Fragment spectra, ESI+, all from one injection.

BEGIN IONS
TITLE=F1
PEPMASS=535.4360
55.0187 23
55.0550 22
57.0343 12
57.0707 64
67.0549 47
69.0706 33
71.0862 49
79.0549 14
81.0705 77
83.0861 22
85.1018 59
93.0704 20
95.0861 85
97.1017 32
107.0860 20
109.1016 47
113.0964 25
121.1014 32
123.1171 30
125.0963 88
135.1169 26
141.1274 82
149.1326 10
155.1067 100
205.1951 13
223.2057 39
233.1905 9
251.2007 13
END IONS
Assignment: Low-mass fragments fit 125.0963 C8H13O+, 113.0964 C7H13O+, 109.1016 C8H13+, 107.0860 C8H11+, 97.1017 C7H13+, 95.0861 C7H11+, 93.0704 C7H9+, 85.1018 C6H13+, 83.0861 C6H11+, 81.0705 C6H9+, 79.0549 C6H7+, 71.0862 C5H11+, 69.0706 C5H9+, 67.0549 C5H7+, 57.0707 C4H9+, 57.0343 C3H5O+, 55.0550 C4H7+.

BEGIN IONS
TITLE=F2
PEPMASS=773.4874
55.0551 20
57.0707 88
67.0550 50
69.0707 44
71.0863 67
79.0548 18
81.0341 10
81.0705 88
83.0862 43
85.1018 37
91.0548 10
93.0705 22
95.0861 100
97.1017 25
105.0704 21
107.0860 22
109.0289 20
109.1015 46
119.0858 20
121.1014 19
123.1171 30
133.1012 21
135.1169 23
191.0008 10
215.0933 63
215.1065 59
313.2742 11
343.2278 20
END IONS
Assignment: Low-mass fragments fit 119.0858 C9H11+, 109.1015 C8H13+, 109.0289 C6H5O2+, 107.0860 C8H11+, 105.0704 C8H9+, 97.1017 C7H13+, 95.0861 C7H11+, 93.0705 C7H9+, 91.0548 C7H7+, 85.1018 C6H13+, 83.0862 C6H11+, 81.0705 C6H9+, 81.0341 C5H5O+, 79.0548 C6H7+, 71.0863 C5H11+, 69.0707 C5H9+, 67.0550 C5H7+, 57.0707 C4H9+.

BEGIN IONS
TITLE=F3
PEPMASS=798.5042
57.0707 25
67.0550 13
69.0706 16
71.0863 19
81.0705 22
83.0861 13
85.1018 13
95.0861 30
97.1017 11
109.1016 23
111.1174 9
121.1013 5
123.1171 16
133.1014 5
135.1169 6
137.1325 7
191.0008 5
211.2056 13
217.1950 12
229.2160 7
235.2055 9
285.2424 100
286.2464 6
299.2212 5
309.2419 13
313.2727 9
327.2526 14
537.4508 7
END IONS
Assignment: Low-mass fragments fit 111.1174 C8H15+, 109.1016 C8H13+, 97.1017 C7H13+, 95.0861 C7H11+, 85.1018 C6H13+, 83.0861 C6H11+, 81.0705 C6H9+, 71.0863 C5H11+, 69.0706 C5H9+, 67.0550 C5H7+.

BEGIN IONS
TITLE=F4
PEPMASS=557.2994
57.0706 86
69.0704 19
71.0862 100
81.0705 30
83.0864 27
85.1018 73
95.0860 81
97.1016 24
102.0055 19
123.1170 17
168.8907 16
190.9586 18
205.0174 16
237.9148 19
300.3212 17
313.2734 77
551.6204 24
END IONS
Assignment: A weak lead: SQMG 16:0, C25H48O11S, [M+H]+.
Peak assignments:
205.0174 = C7H9O5S+
97.1016 = C7H13+
95.0860 = C7H11+
85.1018 = C6H13+
83.0864 = C6H11+
81.0705 = C6H9+
71.0862 = C5H11+
69.0704 = C5H9+
57.0706 = C4H9+

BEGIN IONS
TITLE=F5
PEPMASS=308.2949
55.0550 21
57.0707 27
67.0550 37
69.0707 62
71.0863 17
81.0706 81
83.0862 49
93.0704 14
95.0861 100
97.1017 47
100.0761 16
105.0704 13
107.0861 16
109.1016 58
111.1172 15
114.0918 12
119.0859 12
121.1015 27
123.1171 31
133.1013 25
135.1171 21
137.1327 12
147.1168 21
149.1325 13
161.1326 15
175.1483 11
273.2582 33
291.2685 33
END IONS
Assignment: A weak lead: FA 20:2 amide, C20H37NO, [M+H]+.
Peak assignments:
161.1326 = C12H17+ loss of C8H21NO
149.1325 = C11H17+ loss of C9H21NO
147.1168 = C11H15+ loss of C9H23NO
137.1327 = C10H17+ loss of C10H21NO
133.1013 = C10H13+ loss of C10H25NO
119.0859 = C9H11+ loss of C11H27NO
114.0918 = C6H12NO+ loss of C14H26
111.1172 = C8H15+ loss of C12H23NO
109.1016 = C8H13+ loss of C12H25NO
107.0861 = C8H11+
105.0704 = C8H9+
100.0761 = C5H10NO+
97.1017 = C7H13+
95.0861 = C7H11+
93.0704 = C7H9+
83.0862 = C6H11+
81.0706 = C6H9+
71.0863 = C5H11+
69.0707 = C5H9+
67.0550 = C5H7+
57.0707 = C4H9+
55.0550 = C4H7+

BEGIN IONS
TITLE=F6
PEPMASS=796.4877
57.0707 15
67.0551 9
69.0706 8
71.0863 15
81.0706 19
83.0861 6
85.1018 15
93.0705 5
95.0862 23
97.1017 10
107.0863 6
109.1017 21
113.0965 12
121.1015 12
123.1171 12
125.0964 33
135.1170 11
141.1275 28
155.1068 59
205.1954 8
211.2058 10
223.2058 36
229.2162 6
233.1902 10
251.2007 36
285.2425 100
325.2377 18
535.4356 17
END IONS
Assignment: Low-mass fragments fit 125.0964 C8H13O+, 113.0965 C7H13O+, 109.1017 C8H13+, 107.0863 C8H11+, 97.1017 C7H13+, 95.0862 C7H11+, 85.1018 C6H13+, 83.0861 C6H11+, 81.0706 C6H9+, 71.0863 C5H11+, 69.0706 C5H9+, 67.0551 C5H7+, 57.0707 C4H9+.

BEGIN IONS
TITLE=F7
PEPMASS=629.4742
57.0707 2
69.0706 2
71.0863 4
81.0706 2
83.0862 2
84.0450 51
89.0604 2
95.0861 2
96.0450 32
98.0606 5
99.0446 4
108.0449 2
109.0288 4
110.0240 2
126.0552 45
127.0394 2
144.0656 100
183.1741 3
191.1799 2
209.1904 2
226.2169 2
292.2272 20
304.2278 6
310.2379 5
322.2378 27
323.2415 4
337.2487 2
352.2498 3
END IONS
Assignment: Low-mass fragments fit 126.0552 C6H8NO2+, 98.0606 C5H8NO+, 96.0450 C5H6NO+, 84.0450 C4H6NO+.

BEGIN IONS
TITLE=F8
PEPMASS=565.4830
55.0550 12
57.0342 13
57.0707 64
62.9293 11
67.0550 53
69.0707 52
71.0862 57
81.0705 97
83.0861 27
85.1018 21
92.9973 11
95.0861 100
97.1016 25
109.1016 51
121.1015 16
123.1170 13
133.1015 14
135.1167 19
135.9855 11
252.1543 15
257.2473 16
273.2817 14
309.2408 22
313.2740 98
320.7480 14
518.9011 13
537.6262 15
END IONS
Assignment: Likely formula C35H64O5 ([M+H]+, ion C35H65O5+).
Peak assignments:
133.1015 = C10H13+
109.1016 = C8H13+
97.1016 = C7H13+
95.0861 = C7H11+
85.1018 = C6H13+
83.0861 = C6H11+
81.0705 = C6H9+
71.0862 = C5H11+
69.0707 = C5H9+
67.0550 = C5H7+
57.0707 = C4H9+
57.0342 = C3H5O+
55.0550 = C4H7+

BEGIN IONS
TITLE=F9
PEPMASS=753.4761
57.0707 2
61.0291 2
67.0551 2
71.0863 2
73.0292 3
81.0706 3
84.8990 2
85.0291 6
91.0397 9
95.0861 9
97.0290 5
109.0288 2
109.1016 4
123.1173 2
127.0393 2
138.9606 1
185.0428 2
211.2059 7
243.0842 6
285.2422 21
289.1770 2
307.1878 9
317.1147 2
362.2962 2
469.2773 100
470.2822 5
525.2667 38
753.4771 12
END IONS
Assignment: Low-mass fragments fit 97.0290 C5H5O2+, 95.0861 C7H11+, 91.0397 C3H7O3+, 85.0291 C4H5O2+.

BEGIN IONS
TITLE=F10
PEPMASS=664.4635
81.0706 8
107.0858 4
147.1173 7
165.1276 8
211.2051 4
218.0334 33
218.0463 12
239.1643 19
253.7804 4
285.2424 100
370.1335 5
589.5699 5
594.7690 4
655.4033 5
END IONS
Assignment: Low-mass fragments fit 147.1173 C11H15+, 81.0706 C6H9+.

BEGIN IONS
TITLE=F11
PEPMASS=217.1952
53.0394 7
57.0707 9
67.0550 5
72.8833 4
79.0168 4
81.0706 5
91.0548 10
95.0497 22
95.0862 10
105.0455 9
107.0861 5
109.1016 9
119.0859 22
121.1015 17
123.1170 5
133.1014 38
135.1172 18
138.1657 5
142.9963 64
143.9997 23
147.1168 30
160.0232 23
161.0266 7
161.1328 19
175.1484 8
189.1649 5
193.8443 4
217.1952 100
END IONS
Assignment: Tentative composition C16H25+.
Peak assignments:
217.1952 = C16H25+ (precursor)
189.1649 = C14H21+ loss of C2H4
175.1484 = C13H19+ loss of C3H6
161.1328 = C12H17+ loss of C4H8
147.1168 = C11H15+ loss of C5H10
133.1014 = C10H13+ loss of C6H12
119.0859 = C9H11+ loss of C7H14
109.1016 = C8H13+ loss of C8H12
107.0861 = C8H11+ loss of C8H14
95.0862 = C7H11+ loss of C9H14
91.0548 = C7H7+ loss of C9H18
81.0706 = C6H9+ loss of C10H16
67.0550 = C5H7+ loss of C11H18
57.0707 = C4H9+ loss of C12H16
53.0394 = C4H5+ loss of C12H20

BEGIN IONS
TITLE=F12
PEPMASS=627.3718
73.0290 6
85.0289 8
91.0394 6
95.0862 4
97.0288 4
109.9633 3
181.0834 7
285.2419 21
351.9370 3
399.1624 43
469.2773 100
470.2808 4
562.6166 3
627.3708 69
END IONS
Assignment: Low-mass fragments fit 91.0394 C3H7O3+, 85.0289 C4H5O2+, 73.0290 C3H5O2+.

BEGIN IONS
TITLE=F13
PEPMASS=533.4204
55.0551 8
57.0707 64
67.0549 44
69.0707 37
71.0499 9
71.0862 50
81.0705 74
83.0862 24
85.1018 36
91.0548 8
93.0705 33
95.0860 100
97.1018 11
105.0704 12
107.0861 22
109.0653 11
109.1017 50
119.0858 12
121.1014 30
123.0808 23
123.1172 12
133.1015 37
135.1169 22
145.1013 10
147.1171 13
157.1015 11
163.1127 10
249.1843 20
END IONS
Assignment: Tentative composition C33H57O5+.
Peak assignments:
163.1127 = C11H15O+
157.1015 = C12H13+
147.1171 = C11H15+
145.1013 = C11H13+
133.1015 = C10H13+
123.0808 = C8H11O+
119.0858 = C9H11+
109.1017 = C8H13+
109.0653 = C7H9O+
107.0861 = C8H11+
105.0704 = C8H9+
97.1018 = C7H13+
95.0860 = C7H11+
93.0705 = C7H9+
91.0548 = C7H7+
85.1018 = C6H13+
83.0862 = C6H11+
81.0705 = C6H9+
71.0862 = C5H11+
71.0499 = C4H7O+
69.0707 = C5H9+
67.0549 = C5H7+
57.0707 = C4H9+
55.0551 = C4H7+

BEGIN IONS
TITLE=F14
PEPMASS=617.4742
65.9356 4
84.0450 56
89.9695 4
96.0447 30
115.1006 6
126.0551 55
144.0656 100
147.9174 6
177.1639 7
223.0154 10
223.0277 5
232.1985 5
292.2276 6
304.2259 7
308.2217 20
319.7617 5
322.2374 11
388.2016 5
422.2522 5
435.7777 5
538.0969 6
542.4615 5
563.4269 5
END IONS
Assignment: Low-mass fragments fit 96.0447 C5H6NO+, 84.0450 C4H6NO+.

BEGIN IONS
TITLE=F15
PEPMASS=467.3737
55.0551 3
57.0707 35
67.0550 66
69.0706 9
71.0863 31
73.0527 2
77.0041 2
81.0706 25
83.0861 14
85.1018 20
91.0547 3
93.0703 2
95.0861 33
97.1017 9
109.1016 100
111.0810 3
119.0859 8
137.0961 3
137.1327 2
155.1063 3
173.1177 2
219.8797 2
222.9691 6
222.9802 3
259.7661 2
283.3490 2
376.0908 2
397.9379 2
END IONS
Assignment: Tentative composition C28H51O5+.
Peak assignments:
119.0859 = C9H11+
109.1016 = C8H13+
97.1017 = C7H13+
95.0861 = C7H11+
85.1018 = C6H13+
83.0861 = C6H11+
81.0706 = C6H9+
71.0863 = C5H11+
69.0706 = C5H9+
67.0550 = C5H7+
57.0707 = C4H9+
